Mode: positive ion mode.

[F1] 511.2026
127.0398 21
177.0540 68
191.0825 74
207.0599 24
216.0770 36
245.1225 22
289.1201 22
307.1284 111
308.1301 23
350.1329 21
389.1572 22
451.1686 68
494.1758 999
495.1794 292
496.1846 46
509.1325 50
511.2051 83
Ion formula probably C30H32NaO6+. Another ion of the same compound would help confirm this. RT = 3.1 min

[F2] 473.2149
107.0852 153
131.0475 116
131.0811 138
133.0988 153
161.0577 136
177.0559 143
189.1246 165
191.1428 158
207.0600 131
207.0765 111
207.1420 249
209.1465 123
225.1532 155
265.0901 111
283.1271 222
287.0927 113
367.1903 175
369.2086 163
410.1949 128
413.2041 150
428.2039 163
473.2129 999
Ion formula probably C26H33O8+. A better scan would help confirm this. RT = 3.1 min

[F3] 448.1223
121.1006 133 C9H13+
127.0418 162
129.0688 241 C10H9+
130.0601 119
146.0691 129
157.0622 999 C11H9O+
166.0857 144 C9H12NO2+
168.9675 133
169.0676 122 C5H13O6+
199.0772 115
200.0404 115 C4H10NO8+
200.0682 783 C12H10NO2+
201.0778 288
204.9972 162 C6H5O8+
205.0830 126 C12H13O3+
260.0781 234
311.1415 377
315.1453 144
359.1595 158
396.0981 155
398.0981 115
412.1074 162
Ion formula probably C21H22NO10+. Another ion of the same compound would help confirm this. Confidence 0.55. RT = 3.1 min

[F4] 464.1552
109.0268 45 C6H5O2+
145.0606 56
157.0644 71 C11H9O+
196.1669 88
200.0702 73 C12H10NO2+
241.0681 83 C11H13O6+
269.0644 75 C12H13O7+ (loss of C10H13NO3)
287.0791 239
288.0830 76
301.0715 135
302.1010 999 C16H16NO5+ (loss of C6H10O5)
303.1035 172
304.1893 96
322.2069 64
340.2139 115
358.2244 100
376.2343 91
409.0911 55
446.2191 70
462.2005 74
462.2650 464
464.1545 620 C22H26NO10+ (precursor)
C22H26NO10+; most likely C22H25NO10 as [M+H]+. No structure assigned. A better scan would help confirm this. Confidence 0.88. RT = 3.1 min

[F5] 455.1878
121.0996 18
149.0942 24
165.1262 28 C11H17O+
207.1354 20
209.1518 24
309.1338 21
333.1063 13
351.1347 35
352.1381 18
369.1495 552
370.1533 112
371.1602 14
382.6541 23
434.1715 19
434.6681 39
455.1882 999 C20H32NaO10+ (precursor)
Ion formula probably C20H32NaO10+. Confidence 0.69. RT = 3.1 min

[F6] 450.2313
93.0700 103 C7H9+
107.0850 87 C8H11+
121.0991 433 C9H13+
139.1083 90
149.0948 432 C10H13O+
164.0796 55
167.0318 137 C8H7O4+
167.1040 465 C10H15O2+
181.0842 108 C10H13O3+
203.0667 61 C12H11O3+
215.0878 56 C10H15O5+
286.0814 55
293.1330 205
308.1172 77
311.1479 999
312.1523 136
313.1515 64
329.1640 66
369.1512 64 C18H25O8+ (loss of C2H11NO2)
434.1685 99
443.1700 54
450.2325 59 C20H36NO10+ (precursor)
C20H36NO10+; most likely C20H32O10 as [M+NH4]+. No structure assigned. Confidence 0.93. RT = 3.2 min.
Candidates for C20H32O10 [M+NH4]+, with the chance of each: C=CC(C)(O)CCC=C(C)C(=O)OCC1OC(OC(C)(C)C(=O)O)C(O)C(O)C1O, p=0.20 | not listed, p=0.80

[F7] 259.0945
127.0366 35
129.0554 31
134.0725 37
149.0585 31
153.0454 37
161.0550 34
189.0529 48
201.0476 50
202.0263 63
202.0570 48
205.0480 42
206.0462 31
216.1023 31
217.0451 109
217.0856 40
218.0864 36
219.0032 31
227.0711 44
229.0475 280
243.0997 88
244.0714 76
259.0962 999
Ion formula probably C15H15O4+. RT = 3.2 min

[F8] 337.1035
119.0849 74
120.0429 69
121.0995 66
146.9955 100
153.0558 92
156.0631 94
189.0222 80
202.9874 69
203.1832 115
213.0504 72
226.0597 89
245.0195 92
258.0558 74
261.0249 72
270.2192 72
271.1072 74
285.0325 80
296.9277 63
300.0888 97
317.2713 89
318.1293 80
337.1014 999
Ion formula probably C20H17O5+. A better scan would help confirm this. RT = 3.3 min

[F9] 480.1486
127.0426 48
135.1133 40
147.0402 37
173.1019 27
175.1451 37
177.1649 46
197.1493 29
212.1726 31
257.0658 52
258.0685 35
274.0680 31
285.0618 186
289.0574 107
290.0699 27
303.0729 234
304.0687 39
318.0964 999 C16H16NO6+ (loss of C6H10O5)
319.0999 213
355.1240 26
359.2064 26
377.2056 30
480.1483 401 C22H26NO11+ (precursor)
C22H26NO11+; most likely C22H25NO11 as [M+H]+. No structure assigned. Likely class: Quinolines and derivatives. Confidence 0.82. RT = 3.3 min

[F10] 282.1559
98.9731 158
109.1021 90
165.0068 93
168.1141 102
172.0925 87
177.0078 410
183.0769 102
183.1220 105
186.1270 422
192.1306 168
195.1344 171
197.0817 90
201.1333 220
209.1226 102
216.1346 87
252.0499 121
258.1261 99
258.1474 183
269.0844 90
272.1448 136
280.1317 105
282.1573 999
Low-mass fragments fit 109.1021 C8H13+. RT = 3.3 min

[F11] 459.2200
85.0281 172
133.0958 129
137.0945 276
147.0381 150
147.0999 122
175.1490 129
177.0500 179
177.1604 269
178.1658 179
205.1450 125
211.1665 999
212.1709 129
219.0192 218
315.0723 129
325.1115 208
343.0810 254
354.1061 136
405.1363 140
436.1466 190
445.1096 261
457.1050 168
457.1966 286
Ion formula C22H35O10+; adduct and structure open. A better scan would help confirm this. Some main peaks are unassigned, so the spectrum may be mixed. RT = 3.3 min

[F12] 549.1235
258.0522 58
286.0457 153
287.0457 40
301.0691 999 C16H13O6+
302.0717 158
303.0896 35
547.3454 135
549.1216 669 C25H25O14+ (precursor)
[M+H]+ of C25H24O14; a weak lead is Luteolin 4'-methyl ether 7-(6''-malonylglucoside), COc1ccc(-c2cc(=O)c3c(O)cc(OC4OC(COC(=O)CC(=O)O)C(O)C(O)C4O)cc3o2)cc1O or something close to it. Likely class: Flavonoids. Confidence 0.52. RT = 3.3 min.
Candidates, with the chance of each: Luteolin 4'-methyl ether 7-(6''-malonylglucoside), COc1ccc(-c2cc(=O)c3c(O)cc(OC4OC(COC(=O)CC(=O)O)C(O)C(O)C4O)cc3o2)cc1O as [M+H]+, p=0.17 | Chrysoeriol 7-O-(6''-malonyl-glucoside), COc1cc(-c2cc(=O)c3c(O)cc(OC4OC(COC(=O)CC(=O)O)C(O)C(O)C4O)cc3o2)ccc1O as [M+H]+, p=0.06 | Peonidin 3-(6''-malonyl-glucoside), COc1cc(-c2[o+]c3cc(O)cc(O)c3cc2OC2OC(COC(=O)CC(=O)O)C(O)C(O)C2O)ccc1O as [M]+, p=0.05 | not listed, p=0.72

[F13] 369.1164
81.0701 113 C6H9+
145.0198 156
147.0426 132 C9H7O2+
157.0381 123
175.0378 352 C10H7O3+ (loss of C7H14O6)
177.0513 159
189.0237 86 C3H9O9+ (loss of C14H12)
201.1357 95
207.0656 999 C11H11O4+ (loss of C6H10O5)
208.0695 89
245.0462 89
315.1093 98
324.6552 92
330.0947 107
336.1330 92
339.1169 120
340.7720 116
351.1058 365 C17H19O8+ (loss of H2O)
367.0531 120
367.1420 153
367.2104 279
369.1206 481
[M+H-H2O]+ of C17H22O10; a weak lead is Sinapoylhexoside, COc1cc(C=CC(=O)OC2OC(CO)C(O)C(O)C2O)cc(OC)c1O or something close to it. Likely class: Cinnamic acids and derivatives. A better scan would help confirm this. Confidence 0.61. RT = 3.3 min.
Candidates for C17H22O10 [M+H-H2O]+, with the chance of each: COc1cc(C=CC(=O)OCC(O)C(O)C(O)C(O)C=O)cc(OC)c1O, p=0.15 | COc1cc(C=CC(=O)OCC2OC(O)C(O)C(O)C2O)cc(OC)c1O, p=0.09 | Sinapoylhexoside, COc1cc(C=CC(=O)OC2OC(CO)C(O)C(O)C2O)cc(OC)c1O, p=0.09 | not listed, p=0.67

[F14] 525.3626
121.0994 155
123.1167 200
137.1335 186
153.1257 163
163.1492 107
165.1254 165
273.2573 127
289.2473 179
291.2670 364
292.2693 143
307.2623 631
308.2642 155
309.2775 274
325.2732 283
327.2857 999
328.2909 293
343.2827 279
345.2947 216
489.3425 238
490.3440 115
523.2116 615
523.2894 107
Ion formula probably C26H53O10+. A better scan would help confirm this. RT = 3.4 min

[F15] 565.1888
85.0276 360 C4H5O2+
129.0574 117
133.1050 145
145.0291 100 C9H5O2+
153.0164 127 C7H5O4+
177.0095 107
181.0521 130
227.0262 110
257.0825 999 C8H17O9+
258.0813 105
283.1059 147
301.0842 132 C20H13O3+
318.0947 177
325.1060 132 C19H17O5+
337.1010 112 C20H17O5+
367.1003 105 C17H19O9+ (loss of C10H14O4)
367.1229 122 C14H23O11+ (loss of C13H10O2)
403.1389 227
415.0968 112 C21H19O9+ (loss of C6H14O4)
419.1307 110 C21H23O9+ (loss of C6H10O4)
429.1390 100 C19H25O11+ (loss of C8H8O2)
519.7474 100
Ion formula probably C27H33O13+. Confidence 0.82. RT = 3.4 min.
Candidates for C27H32O13 [M+H]+, with the chance of each: Pinocembrin 7-rhamnosylglucoside, CC1OC(OC2C(Oc3cc(O)c4c(c3)OC(c3ccccc3)CC4=O)OC(CO)C(O)C2O)C(O)C(O)C1O, p=0.21 | CC1OC(OCC2OC(Oc3cc(O)c4c(c3)OC(c3ccccc3)CC4=O)C(O)C(O)C2O)C(O)C(O)C1O, p=0.17 | CC1OC(OC2C(O)C(CO)OC(Oc3cc(O)c4c(c3)OC(c3ccccc3)CC4=O)C2O)C(O)C(O)C1O, p=0.04 | not listed, p=0.58

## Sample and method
Sample origin: Citrus sinensis
Instrument: maXis 4G
Preparation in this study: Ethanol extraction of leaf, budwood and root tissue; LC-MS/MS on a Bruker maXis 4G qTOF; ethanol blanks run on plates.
Strain: Valencia scion
Disease rating: 5
Extract: ethanol
Material: Roots
Genotype: rootstock Swingle
Setting: orchard grove
Project: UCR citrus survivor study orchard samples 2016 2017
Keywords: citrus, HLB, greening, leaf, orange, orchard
